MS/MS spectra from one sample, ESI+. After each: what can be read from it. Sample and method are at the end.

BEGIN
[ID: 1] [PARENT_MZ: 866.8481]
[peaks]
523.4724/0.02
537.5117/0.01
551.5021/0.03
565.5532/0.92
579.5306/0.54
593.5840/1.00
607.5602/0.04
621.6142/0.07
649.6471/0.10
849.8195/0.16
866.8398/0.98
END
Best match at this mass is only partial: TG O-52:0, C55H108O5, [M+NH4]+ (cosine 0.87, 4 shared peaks). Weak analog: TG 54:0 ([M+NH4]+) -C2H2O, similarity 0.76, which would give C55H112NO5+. tR 11.4 min.

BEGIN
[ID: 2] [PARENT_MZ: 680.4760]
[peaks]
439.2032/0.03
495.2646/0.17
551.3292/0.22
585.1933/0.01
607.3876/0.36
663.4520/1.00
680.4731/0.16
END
[M+NH4]+ of C42H63O4P; probably Tris(2,4-di-tert-butylphenyl)phosphate, CC(C)(C)c1ccc(OP(=O)(Oc2ccc(C(C)(C)C)cc2C(C)(C)C)Oc2ccc(C(C)(C)C)cc2C(C)(C)C)c(C(C)(C)C)c1 or a near isomer. Class: Organic phosphoric acids and derivatives. tR 11.4 min.
Structure candidates for C42H63O4P [M+NH4]+, most likely first: Tris(2,4-di-tert-butylphenyl)phosphate, CC(C)(C)c1ccc(OP(=O)(Oc2ccc(C(C)(C)C)cc2C(C)(C)C)Oc2ccc(C(C)(C)C)cc2C(C)(C)C)c(C(C)(C)C)c1 (36%); tris(3,5-ditert-butylphenyl) phosphate, CC(C)(C)c1cc(OP(=O)(Oc2cc(C(C)(C)C)cc(C(C)(C)C)c2)Oc2cc(C(C)(C)C)cc(C(C)(C)C)c2)cc(C(C)(C)C)c1 (4%); none of these (60%)
Peak assignments: 495.2646 C30H40O4P+ loss of C12H27N; 551.3292 C34H48O4P+ loss of C8H19N; 607.3876 C38H56O4P+ loss of C4H11N; 663.4520 C42H64O4P+ loss of NH3; 680.4731 precursor

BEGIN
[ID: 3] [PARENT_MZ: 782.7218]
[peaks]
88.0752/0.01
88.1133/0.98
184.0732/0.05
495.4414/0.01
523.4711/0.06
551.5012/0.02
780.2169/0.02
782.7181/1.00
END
The ion is C48H96NO6+. tR 9.4 min.

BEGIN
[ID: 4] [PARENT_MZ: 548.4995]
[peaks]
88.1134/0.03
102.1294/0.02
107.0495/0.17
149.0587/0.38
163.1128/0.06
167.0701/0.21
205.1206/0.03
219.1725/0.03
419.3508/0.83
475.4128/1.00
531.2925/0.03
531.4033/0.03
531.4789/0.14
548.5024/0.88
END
[M+NH4]+ of C35H62O3; probably Irganox 1076, CCCCCCCCCCCCCCCCCCOC(=O)CCc1cc(C(C)(C)C)c(O)c(C(C)(C)C)c1 or a near isomer. Class: Fatty Acyls. tR 14.5 min.
Structure candidates for C35H62O3 [M+NH4]+, most likely first: Irganox 1076, CCCCCCCCCCCCCCCCCCOC(=O)CCc1cc(C(C)(C)C)c(O)c(C(C)(C)C)c1 (39%); octadecyl 3-(2,3-ditert-butyl-4-hydroxyphenyl)propanoate, CCCCCCCCCCCCCCCCCCOC(=O)CCc1ccc(O)c(C(C)(C)C)c1C(C)(C)C (3%); none of these (58%)
Peak assignments: 107.0495 C7H7O+; 149.0587 C9H9O2+; 167.0701 C9H11O3+; 419.3508 C27H47O3+ loss of C8H19N; 475.4128 C31H55O3+ loss of C4H11N; 531.4789 C35H63O3+ loss of NH3; 548.5024 precursor

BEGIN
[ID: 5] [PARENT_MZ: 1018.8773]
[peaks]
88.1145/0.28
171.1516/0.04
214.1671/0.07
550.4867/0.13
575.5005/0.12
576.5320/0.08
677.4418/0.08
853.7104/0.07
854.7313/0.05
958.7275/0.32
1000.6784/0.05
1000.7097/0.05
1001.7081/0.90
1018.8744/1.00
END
Tentative composition C64H117NNaO6+. Another ion of the same compound would help confirm this. tR 10.3 min.

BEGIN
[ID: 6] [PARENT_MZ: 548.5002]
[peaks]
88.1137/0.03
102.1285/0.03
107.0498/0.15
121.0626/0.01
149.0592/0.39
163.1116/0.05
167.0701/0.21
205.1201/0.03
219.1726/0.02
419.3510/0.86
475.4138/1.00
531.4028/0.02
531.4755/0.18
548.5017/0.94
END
[M+NH4]+ of C35H62O3; probably Irganox 1076, CCCCCCCCCCCCCCCCCCOC(=O)CCc1cc(C(C)(C)C)c(O)c(C(C)(C)C)c1 or a near isomer. Class: Fatty Acyls. tR 12.4 min.
Structure candidates for C35H62O3 [M+NH4]+, most likely first: Irganox 1076, CCCCCCCCCCCCCCCCCCOC(=O)CCc1cc(C(C)(C)C)c(O)c(C(C)(C)C)c1 (39%); octadecyl 3-(2,3-ditert-butyl-4-hydroxyphenyl)propanoate, CCCCCCCCCCCCCCCCCCOC(=O)CCc1ccc(O)c(C(C)(C)C)c1C(C)(C)C (3%); none of these (58%)
Peak assignments: 107.0498 C7H7O+; 149.0592 C9H9O2+; 163.1116 C11H15O+; 167.0701 C9H11O3+; 419.3510 C27H47O3+ loss of C8H19N; 475.4138 C31H55O3+ loss of C4H11N; 531.4755 C35H63O3+ loss of NH3; 548.5017 precursor

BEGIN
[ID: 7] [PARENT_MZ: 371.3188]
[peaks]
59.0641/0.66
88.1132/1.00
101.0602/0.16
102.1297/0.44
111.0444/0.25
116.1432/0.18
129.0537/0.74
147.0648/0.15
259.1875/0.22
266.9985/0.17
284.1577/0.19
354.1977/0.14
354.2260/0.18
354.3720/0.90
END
Fragments with one fitting formula: 116.1432 C7H18N+, 111.0444 C6H7O2+, 101.0602 C5H9O2+. tR 12.8 min.

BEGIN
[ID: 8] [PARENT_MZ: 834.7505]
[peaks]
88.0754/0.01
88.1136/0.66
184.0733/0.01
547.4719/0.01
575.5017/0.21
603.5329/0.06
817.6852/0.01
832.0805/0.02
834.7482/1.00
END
The ion is C52H100NO6+. tR 9.5 min.

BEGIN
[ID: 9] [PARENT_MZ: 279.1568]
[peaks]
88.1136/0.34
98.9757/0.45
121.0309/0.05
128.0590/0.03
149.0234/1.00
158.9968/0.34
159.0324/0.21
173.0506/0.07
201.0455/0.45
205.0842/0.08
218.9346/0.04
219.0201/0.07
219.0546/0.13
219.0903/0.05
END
Probably not a sample metabolite as such: calcium adduct ion, CaC10H27N2O4+. tR 11.3 min.

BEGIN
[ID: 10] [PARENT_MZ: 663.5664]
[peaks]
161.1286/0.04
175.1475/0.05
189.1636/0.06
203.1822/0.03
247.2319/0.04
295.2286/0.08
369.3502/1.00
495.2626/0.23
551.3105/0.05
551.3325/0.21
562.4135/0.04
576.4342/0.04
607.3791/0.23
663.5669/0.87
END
C45H75O3+; most likely C45H74O3 as [M+H]+. No structure assigned. Class: Steroids and steroid derivatives. tR 9.9 min.
Peak assignments: 175.1475 C13H19+; 189.1636 C14H21+; 369.3502 C27H45+; 663.5669 precursor

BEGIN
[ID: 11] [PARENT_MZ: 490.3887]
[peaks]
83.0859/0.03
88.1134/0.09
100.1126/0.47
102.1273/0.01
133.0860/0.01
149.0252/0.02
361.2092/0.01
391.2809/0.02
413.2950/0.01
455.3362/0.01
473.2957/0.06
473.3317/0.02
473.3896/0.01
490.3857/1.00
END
C30H52NO4+; most likely C30H51NO4 as [M+H]+. No structure assigned. tR 14.1 min.
Peak assignments: 83.0859 C6H11+; 100.1126 C6H14N+; 490.3857 precursor

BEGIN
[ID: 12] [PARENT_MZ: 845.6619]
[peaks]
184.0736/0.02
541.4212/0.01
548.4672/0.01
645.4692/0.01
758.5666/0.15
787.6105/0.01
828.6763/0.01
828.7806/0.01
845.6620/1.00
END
The ion is C53H90NaO6+. Another ion of the same compound would help confirm this. tR 9.6 min.

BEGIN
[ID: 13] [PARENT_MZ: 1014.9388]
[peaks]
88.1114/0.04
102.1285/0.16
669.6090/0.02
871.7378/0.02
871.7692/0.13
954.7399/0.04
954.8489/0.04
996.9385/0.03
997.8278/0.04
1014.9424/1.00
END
Tentative composition C65H124NO6+. tR 10.9 min.
Peak assignments: 88.1114 C5H14N+; 102.1285 C6H16N+; 669.6090 C44H79NO3+•; 871.7692 C56H103O6+ loss of C9H21N; 1014.9424 precursor

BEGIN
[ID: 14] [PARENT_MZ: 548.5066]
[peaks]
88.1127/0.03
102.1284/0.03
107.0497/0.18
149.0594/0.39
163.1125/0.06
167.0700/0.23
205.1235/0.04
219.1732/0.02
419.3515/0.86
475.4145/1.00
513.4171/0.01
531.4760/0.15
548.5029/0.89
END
[M+NH4]+ of C35H62O3; probably Irganox 1076, CCCCCCCCCCCCCCCCCCOC(=O)CCc1cc(C(C)(C)C)c(O)c(C(C)(C)C)c1 or a near isomer. tR 16.8 min.
Structure candidates for C35H62O3 [M+NH4]+, most likely first: Irganox 1076, CCCCCCCCCCCCCCCCCCOC(=O)CCc1cc(C(C)(C)C)c(O)c(C(C)(C)C)c1 (41%); none of these (59%)
Peak assignments: 107.0497 C7H7O+; 149.0594 C9H9O2+; 163.1125 C11H15O+; 167.0700 C9H11O3+; 419.3515 C27H47O3+ loss of C8H19N; 475.4145 C31H55O3+ loss of C4H11N; 531.4760 C35H63O3+ loss of NH3; 548.5029 precursor

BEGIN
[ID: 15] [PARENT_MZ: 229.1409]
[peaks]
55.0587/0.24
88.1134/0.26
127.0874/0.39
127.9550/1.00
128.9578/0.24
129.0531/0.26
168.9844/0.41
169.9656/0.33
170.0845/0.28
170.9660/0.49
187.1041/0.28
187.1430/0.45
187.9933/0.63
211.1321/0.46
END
Unknown. tR 17.0 min.

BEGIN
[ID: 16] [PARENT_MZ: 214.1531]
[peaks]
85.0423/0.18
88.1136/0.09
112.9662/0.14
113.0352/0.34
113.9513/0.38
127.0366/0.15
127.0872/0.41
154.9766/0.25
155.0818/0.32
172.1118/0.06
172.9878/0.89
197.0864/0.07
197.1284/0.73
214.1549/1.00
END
Tentative composition C10H20N3O2+. The call may need more than this one scan. tR 15.7 min.

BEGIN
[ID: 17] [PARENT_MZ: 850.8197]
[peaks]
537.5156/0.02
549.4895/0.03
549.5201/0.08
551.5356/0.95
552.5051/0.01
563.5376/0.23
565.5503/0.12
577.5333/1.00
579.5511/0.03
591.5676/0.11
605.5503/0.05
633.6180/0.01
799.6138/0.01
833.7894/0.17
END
The ion is C54H108NO5+. This scan alone may not settle the call. tR 11.0 min.

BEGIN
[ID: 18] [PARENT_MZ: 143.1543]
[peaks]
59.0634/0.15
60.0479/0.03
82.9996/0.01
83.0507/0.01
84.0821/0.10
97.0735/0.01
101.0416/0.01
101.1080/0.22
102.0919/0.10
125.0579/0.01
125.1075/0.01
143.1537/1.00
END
Tentative composition C8H19N2+. The call may need more than this one scan. tR 17.8 min.

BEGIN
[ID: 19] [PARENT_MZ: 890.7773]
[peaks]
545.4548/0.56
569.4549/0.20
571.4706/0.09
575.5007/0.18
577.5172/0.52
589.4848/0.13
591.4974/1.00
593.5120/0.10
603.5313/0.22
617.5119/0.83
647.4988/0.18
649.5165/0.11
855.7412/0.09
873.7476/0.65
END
Tentative composition C55H104NO7+. tR 9.6 min.
Peak assignments: 545.4548 C35H61O4+; 575.5007 C37H67O4+; 577.5172 C37H69O4+; 589.4848 C37H65O5+; 591.4974 C37H67O5+; 593.5120 C37H69O5+; 603.5313 C39H71O4+; 617.5119 C39H69O5+; 855.7412 C55H99O6+ loss of H2O + NH3

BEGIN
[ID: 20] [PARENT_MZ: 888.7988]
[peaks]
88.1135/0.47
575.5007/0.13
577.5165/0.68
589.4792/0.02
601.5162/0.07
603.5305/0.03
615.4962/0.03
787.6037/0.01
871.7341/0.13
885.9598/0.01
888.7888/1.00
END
C56H106NO6+; most likely C56H102O6 as [M+NH4]+. No structure assigned. tR 9.9 min.
Peak assignments: 575.5007 C37H67O4+; 577.5165 C37H69O4+; 601.5162 C39H69O4+

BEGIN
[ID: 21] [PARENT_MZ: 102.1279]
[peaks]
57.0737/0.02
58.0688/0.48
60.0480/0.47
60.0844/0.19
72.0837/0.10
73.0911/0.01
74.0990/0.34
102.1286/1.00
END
Tentative composition C6H16N+. Some main peaks are unassigned, so the spectrum may be mixed. tR 11.6 min.

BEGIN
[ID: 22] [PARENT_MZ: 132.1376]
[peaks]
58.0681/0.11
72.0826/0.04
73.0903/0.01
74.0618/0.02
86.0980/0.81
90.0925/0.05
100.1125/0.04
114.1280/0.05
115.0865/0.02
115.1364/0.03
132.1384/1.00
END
Tentative composition C7H18NO+. The call may need more than this one scan. tR 17.8 min.

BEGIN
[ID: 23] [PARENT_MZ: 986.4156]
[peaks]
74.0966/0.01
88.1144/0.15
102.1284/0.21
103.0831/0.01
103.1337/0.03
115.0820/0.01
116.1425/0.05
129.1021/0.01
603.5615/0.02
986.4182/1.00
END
Fragments with one fitting formula: 116.1425 C7H18N+, 102.1284 C6H16N+. tR 10.4 min.

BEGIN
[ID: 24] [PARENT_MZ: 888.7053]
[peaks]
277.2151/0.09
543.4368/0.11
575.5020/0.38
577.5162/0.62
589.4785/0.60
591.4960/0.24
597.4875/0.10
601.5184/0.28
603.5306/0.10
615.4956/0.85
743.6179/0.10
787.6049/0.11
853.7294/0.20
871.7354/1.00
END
The ion is C57H94NO6+. Class: Glycerolipids. tR 9.5 min.
Peak assignments: 277.2151 C18H29O2+; 575.5020 C37H67O4+; 577.5162 C37H69O4+; 591.4960 C37H67O5+; 597.4875 C39H65O4+; 601.5184 C39H69O4+; 603.5306 C39H71O4+; 615.4956 C39H67O5+; 743.6179 C47H83O6+ loss of C10H11N

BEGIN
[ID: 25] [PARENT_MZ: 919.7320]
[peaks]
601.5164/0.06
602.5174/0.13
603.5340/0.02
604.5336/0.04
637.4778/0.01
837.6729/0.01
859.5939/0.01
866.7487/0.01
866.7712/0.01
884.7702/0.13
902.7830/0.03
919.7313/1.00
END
The ion is C57H100NaO7+. Another ion of the same compound would help confirm this. tR 9.4 min.

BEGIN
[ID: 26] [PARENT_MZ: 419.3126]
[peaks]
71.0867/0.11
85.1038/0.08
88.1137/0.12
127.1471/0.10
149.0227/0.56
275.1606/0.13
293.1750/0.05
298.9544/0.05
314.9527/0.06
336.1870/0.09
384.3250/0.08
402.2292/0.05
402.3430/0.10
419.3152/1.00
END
Tentative composition C26H43O4+. This scan alone may not settle the call. tR 15.7 min.

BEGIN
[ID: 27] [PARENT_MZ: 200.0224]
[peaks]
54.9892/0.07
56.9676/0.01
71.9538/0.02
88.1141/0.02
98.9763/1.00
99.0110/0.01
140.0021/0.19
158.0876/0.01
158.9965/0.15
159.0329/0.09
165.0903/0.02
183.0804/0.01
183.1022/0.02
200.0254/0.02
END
Probably not a sample metabolite as such: calcium adduct ion, CaC6H10NO4+. tR 17.8 min.

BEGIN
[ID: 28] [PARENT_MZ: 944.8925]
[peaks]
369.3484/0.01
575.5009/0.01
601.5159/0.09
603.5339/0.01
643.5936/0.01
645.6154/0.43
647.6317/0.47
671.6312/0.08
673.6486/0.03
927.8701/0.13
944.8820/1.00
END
Tentative composition C61H118NO5+. tR 11.5 min.
Peak assignments: 645.6154 C43H81O3+; 647.6317 C43H83O3+; 671.6312 C45H83O3+; 673.6486 C45H85O3+; 927.8701 C61H115O5+ loss of NH3

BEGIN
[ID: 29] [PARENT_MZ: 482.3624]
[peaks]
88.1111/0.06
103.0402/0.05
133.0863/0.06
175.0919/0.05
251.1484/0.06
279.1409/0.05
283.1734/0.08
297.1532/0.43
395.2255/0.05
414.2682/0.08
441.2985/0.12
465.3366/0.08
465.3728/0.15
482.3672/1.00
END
Neutral losses: NH3 to 465.3366. Fragments with one fitting formula: 133.0863 C6H13O3+, 88.1111 C5H14N+. tR 13.9 min.

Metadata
Species: Homo sapiens
Clinical group: Sudden Infant Death Syndrome
Method: positive mode
Material: postmortem serum
Dataset: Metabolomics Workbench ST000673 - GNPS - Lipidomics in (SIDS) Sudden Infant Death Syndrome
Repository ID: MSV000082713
